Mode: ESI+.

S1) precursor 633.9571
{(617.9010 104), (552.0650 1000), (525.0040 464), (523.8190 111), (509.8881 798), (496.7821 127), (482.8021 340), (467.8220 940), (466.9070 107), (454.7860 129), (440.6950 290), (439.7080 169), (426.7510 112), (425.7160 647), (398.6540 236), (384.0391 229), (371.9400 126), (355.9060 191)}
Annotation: Likely inorganic or metal-containing ion. Estimated probability 0.65. RT 3290 s.

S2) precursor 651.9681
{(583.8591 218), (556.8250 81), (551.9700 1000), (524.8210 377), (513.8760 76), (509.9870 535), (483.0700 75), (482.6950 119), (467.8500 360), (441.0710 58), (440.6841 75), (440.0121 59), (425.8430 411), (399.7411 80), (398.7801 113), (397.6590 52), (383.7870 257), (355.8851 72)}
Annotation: Likely inorganic or metal-containing ion. Estimated probability 0.65. RT 3290 s.

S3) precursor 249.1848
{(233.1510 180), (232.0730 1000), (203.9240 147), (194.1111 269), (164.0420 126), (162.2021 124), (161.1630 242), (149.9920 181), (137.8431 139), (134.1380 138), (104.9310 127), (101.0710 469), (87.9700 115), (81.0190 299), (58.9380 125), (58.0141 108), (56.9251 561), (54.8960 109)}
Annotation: No formula scored well. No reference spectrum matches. RT 3289 s.

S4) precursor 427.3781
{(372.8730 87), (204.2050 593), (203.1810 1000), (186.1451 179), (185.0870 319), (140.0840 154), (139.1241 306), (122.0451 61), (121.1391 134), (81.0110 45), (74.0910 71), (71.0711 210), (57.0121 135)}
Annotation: Composition C26H51O4+; not identified further. A better scan would help confirm this. Much of the strong signal is not assigned to this ion. RT 3290 s.

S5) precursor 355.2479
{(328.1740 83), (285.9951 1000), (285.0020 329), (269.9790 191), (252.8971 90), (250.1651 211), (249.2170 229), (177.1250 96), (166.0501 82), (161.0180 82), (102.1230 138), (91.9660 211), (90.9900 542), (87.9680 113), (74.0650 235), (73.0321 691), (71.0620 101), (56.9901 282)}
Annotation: Best ion formula, uncertain: C20H35O5+. Another ion of the same compound would help confirm this. Much of the strong signal is not assigned to this ion. RT 3289 s.

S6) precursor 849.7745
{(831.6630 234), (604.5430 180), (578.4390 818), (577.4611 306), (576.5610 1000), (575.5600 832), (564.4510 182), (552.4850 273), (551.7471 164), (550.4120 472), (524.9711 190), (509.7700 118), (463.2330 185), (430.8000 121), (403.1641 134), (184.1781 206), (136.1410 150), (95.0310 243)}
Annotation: Best ion formula, uncertain: C53H102NO6+. The selected precursor is its M+1 isotope peak. RT 3289 s.

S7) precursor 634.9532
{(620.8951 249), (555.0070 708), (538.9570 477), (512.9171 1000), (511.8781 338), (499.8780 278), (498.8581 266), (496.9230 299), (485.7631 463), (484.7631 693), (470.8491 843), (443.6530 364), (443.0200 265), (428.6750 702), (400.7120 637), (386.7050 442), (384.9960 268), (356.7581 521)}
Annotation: Likely inorganic or metal-containing ion. Estimated probability 0.65. RT 3290 s.

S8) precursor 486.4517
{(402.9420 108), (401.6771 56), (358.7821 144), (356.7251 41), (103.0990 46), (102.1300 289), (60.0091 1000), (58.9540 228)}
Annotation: Best ion formula, uncertain: C29H60NO4+. RT 3290 s.

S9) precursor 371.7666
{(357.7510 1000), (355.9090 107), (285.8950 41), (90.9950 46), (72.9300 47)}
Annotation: Likely inorganic or metal-containing ion. Estimated probability 0.65. RT 3289 s.

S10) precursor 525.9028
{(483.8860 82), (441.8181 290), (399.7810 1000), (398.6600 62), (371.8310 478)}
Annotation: Likely inorganic or metal-containing ion. Estimated probability 0.80. RT 3290 s.

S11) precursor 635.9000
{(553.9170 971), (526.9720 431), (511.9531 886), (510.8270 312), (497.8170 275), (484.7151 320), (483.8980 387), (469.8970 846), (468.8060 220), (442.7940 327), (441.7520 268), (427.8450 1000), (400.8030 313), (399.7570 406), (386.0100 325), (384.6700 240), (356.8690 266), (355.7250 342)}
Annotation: Likely inorganic or metal-containing ion. Estimated probability 0.65. RT 3290 s.

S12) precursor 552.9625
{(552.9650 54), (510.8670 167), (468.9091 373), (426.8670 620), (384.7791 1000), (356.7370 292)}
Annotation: Likely inorganic or metal-containing ion. A better scan would help confirm this. Estimated probability 0.78. RT 3290 s.

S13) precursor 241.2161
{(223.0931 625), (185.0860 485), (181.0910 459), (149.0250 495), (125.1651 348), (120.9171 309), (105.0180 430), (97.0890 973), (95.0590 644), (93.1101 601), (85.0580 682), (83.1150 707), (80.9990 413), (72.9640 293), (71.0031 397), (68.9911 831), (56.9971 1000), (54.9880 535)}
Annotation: Best ion formula, uncertain: C15H29O2+. Much of the strong signal is not assigned to this ion. RT 3290 s.

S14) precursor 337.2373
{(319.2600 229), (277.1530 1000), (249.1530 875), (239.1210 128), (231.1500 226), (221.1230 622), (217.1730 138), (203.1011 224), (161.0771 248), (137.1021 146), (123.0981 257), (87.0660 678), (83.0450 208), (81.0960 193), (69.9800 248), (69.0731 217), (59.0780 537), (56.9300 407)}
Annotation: Best ion formula, uncertain: C20H33O4+. Much of the strong signal is not assigned to this ion. RT 3289 s.

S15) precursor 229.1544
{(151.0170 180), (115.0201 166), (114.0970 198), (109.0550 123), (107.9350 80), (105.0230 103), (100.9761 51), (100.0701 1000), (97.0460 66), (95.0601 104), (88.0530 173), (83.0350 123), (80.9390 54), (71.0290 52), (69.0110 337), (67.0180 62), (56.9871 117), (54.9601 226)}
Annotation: Best ion formula, uncertain: C11H21N2O3+. A better scan would help confirm this. Much of the strong signal is not assigned to this ion. RT 3290 s.

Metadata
Source: Homo sapiens
MS platform: Orbitrap Eclipse
Preparation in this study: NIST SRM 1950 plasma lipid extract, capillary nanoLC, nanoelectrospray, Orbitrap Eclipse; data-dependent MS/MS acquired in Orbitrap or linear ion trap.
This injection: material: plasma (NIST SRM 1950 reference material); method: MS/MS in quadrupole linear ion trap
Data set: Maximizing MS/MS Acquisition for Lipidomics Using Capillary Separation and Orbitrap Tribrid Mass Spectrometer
Tags: lipidomics, nanoLC, tribrid instrument
